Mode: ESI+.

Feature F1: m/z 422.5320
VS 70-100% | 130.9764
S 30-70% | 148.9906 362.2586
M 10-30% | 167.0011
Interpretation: Reads as inorganic or metal-containing ion. A better scan would help confirm this. RT = 321 s

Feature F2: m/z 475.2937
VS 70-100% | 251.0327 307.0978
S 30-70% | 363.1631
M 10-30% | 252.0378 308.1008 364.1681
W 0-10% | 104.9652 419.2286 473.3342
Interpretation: Ion formula probably C26H35N8O+. This ion alone may not settle the call. Some main peaks are unassigned, so the spectrum may be mixed. RT = 335 s

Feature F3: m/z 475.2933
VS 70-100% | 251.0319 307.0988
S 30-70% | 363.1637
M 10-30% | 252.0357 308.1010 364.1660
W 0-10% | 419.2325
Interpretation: Ion formula probably C26H35N8O+. This ion alone may not settle the call. Some main peaks are unassigned, so the spectrum may be mixed. RT = 337 s

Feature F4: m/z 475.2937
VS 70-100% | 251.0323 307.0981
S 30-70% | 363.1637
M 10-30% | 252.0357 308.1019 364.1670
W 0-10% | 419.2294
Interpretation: Ion formula probably C26H35N8O+. This ion alone may not settle the call. Some main peaks are unassigned, so the spectrum may be mixed. RT = 338 s

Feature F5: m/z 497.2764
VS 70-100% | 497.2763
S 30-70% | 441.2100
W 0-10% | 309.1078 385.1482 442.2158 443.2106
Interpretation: Ion formula probably C26H34N8NaO+. A better scan would help confirm this. RT = 341 s

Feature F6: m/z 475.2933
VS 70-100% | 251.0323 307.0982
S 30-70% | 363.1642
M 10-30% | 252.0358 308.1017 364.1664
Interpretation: Ion formula probably C26H35N8O+. This ion alone may not settle the call. Some main peaks are unassigned, so the spectrum may be mixed. RT = 341 s

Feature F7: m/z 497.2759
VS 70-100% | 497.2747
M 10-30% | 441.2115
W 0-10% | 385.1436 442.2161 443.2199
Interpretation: Ion formula probably C26H34N8NaO+. A better scan would help confirm this. RT = 342 s.
Fragment ions: 497.2747: C26H34N8NaO+ (precursor); 441.2115: C22H26N8NaO+ loss of C4H8

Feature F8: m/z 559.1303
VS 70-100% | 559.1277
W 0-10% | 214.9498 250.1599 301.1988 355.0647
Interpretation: Ion formula probably C26H25ClN6NaO3S+. A better scan would help confirm this. RT = 370 s.
Candidates for C26H25ClN6O3S [M+Na]+, with the chance of each: N#CCCN(C1CCCC1)S(=O)(=O)c1ccc(Nc2ncc3c(n2)-c2ccc(Cl)cc2NC(=O)C3)cc1 8%; [C-]#[N+]CCN(C1CCCC1)S(=O)(=O)c1ccc(Nc2ncc3c(n2)-c2ccc(Cl)cc2NC(=O)C3)cc1 3%; not listed 89%

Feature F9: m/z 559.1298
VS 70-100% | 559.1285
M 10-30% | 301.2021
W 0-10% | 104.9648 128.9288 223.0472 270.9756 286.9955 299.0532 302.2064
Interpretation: Ion formula probably C26H25ClN6NaO3S+. A better scan would help confirm this. RT = 373 s

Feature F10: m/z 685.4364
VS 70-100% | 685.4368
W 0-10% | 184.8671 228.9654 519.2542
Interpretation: Ion formula probably C42H63NaO4P+. A better scan would help confirm this. RT = 385 s

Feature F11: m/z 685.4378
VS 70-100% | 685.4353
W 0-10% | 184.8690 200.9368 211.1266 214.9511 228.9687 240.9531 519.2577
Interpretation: Ion formula probably C42H63NaO4P+. A better scan would help confirm this. RT = 391 s

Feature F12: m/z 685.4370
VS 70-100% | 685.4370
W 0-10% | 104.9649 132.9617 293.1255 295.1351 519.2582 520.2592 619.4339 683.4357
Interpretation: Ion formula probably C42H63NaO4P+. A better scan would help confirm this. RT = 404 s

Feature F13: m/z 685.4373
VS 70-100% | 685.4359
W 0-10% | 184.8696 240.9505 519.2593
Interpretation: Ion formula probably C42H63NaO4P+. A better scan would help confirm this. RT = 406 s

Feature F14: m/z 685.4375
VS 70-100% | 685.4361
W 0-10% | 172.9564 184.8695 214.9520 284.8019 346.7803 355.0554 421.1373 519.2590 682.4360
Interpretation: Ion formula probably C42H63NaO4P+. This ion alone may not settle the call. RT = 411 s

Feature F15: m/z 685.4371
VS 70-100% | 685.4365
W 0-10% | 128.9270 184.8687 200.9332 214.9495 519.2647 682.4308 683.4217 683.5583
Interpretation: Ion formula probably C37H67O7P2+. A better scan would help confirm this. RT = 435 s

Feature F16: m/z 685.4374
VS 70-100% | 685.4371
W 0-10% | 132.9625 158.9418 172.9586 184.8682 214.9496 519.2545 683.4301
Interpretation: Ion formula probably C37H67O7P2+. A better scan would help confirm this. RT = 436 s

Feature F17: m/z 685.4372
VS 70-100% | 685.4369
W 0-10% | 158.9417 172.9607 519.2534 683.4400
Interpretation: The ion is C42H63NaO4P+. This ion alone may not settle the call. RT = 440 s

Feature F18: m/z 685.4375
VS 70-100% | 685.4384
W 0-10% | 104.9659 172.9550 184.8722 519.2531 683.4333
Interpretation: The ion is C42H63NaO4P+. This ion alone may not settle the call. RT = 441 s

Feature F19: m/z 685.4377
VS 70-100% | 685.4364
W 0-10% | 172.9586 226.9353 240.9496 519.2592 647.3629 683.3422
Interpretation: The ion is C42H63NaO4P+. This ion alone may not settle the call. RT = 470 s

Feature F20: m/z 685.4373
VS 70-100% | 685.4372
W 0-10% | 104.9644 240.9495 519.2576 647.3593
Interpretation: The ion is C42H63NaO4P+. This ion alone may not settle the call. RT = 472 s

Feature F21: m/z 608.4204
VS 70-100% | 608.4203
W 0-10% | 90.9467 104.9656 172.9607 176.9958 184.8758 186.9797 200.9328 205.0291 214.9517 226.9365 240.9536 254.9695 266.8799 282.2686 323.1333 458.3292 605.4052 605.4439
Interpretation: Ion formula probably C31H64NO6P2+. A better scan would help confirm this. RT = 476 s

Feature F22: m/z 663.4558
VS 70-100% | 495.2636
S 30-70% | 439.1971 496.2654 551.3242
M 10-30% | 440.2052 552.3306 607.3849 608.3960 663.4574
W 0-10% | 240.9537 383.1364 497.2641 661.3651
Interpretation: The ion is C42H64O4P+. A better scan would help confirm this. RT = 509 s

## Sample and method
Organism listed for the study: Skin microbe isolates
Instrument: impact HD
Medium: TSB
Material: culture extract of skin isolate
Setting: human skin isolate
Extract: SPE HLB, 100% MeOH elution
Title: Human Skin Microbiome Isolates
